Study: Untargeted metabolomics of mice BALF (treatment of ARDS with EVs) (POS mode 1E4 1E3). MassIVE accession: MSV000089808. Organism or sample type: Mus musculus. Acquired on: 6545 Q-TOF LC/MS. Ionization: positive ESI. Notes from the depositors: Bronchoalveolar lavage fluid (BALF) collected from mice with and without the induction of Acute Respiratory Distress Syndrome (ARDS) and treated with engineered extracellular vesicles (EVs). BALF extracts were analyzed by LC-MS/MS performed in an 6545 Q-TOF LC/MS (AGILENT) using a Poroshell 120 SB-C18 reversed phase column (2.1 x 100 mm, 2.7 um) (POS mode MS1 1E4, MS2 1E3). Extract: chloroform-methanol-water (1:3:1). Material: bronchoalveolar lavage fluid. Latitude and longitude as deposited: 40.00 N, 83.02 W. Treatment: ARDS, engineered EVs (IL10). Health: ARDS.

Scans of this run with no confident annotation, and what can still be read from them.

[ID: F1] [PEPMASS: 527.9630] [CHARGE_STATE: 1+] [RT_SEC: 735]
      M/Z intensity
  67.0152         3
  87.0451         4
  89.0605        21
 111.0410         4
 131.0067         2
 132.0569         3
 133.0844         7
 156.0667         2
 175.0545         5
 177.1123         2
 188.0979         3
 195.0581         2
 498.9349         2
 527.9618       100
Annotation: No confident match or formula.

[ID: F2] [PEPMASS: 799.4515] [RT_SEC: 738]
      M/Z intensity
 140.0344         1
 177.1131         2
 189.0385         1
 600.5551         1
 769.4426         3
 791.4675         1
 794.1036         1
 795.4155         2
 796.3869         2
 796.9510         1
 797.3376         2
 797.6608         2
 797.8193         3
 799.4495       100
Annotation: Precursor loses CH2O to 769.4426.

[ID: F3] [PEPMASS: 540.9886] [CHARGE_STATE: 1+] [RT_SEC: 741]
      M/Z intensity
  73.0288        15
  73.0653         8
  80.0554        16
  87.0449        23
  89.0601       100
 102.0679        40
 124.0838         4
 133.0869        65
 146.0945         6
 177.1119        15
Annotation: No annotation.

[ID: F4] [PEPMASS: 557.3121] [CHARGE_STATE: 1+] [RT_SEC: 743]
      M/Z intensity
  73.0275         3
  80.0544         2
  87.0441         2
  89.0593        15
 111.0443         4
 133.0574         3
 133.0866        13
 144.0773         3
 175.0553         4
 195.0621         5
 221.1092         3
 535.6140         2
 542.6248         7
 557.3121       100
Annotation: Not annotated.

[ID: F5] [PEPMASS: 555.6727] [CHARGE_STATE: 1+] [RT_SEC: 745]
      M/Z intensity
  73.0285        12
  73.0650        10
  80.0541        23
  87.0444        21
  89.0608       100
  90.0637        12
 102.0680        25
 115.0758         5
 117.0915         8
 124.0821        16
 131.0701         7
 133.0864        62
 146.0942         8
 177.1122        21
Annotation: Unassigned.

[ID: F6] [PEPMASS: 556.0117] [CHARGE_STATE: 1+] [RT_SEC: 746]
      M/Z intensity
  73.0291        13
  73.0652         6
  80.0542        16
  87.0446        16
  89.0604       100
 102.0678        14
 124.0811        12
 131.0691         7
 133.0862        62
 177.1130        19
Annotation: No annotation.

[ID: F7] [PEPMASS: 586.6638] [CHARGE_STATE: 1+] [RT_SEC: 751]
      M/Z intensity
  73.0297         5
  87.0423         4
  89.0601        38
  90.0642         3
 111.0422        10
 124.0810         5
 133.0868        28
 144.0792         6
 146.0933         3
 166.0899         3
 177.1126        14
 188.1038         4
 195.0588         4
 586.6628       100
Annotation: No confident match or formula.

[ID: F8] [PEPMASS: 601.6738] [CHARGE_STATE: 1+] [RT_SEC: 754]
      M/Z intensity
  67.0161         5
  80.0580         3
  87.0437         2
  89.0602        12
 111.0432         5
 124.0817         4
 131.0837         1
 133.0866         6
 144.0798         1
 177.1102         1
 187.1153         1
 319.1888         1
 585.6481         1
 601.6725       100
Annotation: Unassigned.

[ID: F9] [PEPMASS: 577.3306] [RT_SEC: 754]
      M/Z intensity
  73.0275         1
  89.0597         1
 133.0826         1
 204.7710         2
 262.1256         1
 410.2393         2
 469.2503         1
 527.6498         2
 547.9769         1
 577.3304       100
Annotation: Unknown.

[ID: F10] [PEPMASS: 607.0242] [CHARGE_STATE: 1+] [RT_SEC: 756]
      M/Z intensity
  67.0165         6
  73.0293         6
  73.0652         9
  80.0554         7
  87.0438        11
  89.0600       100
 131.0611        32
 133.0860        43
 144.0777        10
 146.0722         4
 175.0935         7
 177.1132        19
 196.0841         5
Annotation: No confident match or formula.

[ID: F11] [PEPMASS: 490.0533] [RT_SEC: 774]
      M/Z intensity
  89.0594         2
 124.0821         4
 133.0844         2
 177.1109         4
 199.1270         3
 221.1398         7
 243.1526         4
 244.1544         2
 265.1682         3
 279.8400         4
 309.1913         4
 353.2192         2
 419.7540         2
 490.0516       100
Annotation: Not annotated.

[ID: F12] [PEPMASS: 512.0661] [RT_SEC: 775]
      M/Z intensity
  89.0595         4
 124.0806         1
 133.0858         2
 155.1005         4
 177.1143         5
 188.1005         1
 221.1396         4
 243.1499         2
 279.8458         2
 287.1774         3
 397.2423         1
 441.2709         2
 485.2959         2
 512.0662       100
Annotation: No confident match or formula.

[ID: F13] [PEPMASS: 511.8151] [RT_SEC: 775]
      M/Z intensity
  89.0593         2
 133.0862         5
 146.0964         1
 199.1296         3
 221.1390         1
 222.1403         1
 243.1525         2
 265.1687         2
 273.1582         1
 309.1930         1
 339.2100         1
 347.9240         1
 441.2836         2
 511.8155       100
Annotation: No annotation.

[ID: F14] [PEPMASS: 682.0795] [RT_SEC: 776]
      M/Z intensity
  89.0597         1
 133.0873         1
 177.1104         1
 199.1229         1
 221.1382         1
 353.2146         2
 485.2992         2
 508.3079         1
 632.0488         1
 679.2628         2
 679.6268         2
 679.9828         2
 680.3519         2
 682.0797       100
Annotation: Unassigned.

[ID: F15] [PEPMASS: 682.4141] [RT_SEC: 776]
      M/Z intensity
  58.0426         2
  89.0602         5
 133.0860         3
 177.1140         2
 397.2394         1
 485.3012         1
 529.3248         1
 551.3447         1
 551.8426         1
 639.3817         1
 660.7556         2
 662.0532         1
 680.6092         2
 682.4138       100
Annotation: Unknown.

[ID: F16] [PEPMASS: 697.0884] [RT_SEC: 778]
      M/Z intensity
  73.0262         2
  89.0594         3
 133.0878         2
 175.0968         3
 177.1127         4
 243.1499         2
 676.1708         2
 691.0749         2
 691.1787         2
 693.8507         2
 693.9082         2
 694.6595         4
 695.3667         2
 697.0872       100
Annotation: Unassigned.

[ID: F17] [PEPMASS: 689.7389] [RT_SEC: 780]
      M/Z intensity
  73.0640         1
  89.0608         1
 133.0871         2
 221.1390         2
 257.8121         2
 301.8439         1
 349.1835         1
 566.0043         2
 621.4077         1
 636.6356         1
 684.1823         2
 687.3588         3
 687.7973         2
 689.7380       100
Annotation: Not annotated.

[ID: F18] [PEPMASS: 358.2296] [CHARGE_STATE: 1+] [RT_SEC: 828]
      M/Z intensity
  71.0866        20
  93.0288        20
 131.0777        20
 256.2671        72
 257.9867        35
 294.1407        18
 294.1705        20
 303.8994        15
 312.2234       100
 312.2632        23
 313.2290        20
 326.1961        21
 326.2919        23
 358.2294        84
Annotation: Precursor loses CH2O2 to 312.2234.

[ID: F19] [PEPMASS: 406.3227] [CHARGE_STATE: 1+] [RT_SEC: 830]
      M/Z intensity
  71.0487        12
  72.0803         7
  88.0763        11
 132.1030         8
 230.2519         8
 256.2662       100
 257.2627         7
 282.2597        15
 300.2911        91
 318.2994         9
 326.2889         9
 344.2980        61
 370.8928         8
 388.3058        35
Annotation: Unknown.

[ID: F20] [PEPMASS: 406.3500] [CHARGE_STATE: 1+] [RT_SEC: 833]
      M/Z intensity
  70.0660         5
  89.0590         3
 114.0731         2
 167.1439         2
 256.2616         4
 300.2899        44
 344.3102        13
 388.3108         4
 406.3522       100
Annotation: Unknown.

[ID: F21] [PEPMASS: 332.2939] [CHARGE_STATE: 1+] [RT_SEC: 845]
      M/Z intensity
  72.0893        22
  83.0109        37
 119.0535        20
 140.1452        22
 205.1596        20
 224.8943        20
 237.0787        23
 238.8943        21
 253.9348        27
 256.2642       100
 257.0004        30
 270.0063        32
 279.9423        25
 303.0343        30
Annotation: No confident match or formula.

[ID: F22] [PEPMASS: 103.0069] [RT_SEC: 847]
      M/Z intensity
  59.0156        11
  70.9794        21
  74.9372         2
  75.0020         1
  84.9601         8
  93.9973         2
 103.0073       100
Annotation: Reads as inorganic or metal-containing ion. (p = 0.80)

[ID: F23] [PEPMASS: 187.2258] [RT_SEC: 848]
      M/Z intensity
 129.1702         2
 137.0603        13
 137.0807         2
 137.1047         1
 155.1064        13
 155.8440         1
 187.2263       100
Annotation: Tentative composition C12H28N+. What was isolated is the M+1 isotope of that ion.

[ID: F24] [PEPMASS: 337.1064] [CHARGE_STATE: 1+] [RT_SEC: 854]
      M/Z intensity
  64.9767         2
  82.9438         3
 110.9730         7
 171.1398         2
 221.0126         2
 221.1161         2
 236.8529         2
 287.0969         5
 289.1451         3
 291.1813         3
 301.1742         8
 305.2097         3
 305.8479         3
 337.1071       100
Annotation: Tentative composition C18H18NaO5+. Another ion of the same compound would help confirm this.

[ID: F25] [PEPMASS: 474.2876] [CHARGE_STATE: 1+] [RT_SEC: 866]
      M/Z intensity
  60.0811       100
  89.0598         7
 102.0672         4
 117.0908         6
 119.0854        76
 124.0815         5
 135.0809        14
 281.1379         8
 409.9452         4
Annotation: Unknown.

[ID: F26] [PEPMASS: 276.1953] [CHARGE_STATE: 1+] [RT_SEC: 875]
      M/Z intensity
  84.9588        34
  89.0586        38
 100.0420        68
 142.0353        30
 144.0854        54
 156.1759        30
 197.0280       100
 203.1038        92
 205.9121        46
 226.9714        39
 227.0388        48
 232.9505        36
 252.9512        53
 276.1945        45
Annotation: Tentative composition C15H27NNaO2+. Another ion of the same compound would help confirm this. Some main peaks are unassigned, so the spectrum may be mixed.

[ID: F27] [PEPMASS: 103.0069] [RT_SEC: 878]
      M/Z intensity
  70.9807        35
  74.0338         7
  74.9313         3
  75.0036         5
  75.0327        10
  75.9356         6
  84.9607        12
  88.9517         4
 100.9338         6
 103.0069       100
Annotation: Reads as inorganic or metal-containing ion. (p = 0.80)

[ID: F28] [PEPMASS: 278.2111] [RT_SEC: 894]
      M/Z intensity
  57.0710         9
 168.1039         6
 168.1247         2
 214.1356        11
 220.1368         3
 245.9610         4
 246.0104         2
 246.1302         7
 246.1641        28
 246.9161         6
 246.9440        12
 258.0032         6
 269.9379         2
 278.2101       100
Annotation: Tentative composition C15H29NNaO2+. Another ion of the same compound would help confirm this.

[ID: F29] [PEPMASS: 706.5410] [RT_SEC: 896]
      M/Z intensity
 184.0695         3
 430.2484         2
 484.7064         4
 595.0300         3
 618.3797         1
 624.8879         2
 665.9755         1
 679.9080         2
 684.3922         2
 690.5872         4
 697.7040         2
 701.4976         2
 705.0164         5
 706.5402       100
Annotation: Tentative composition C38H77NO8P+.
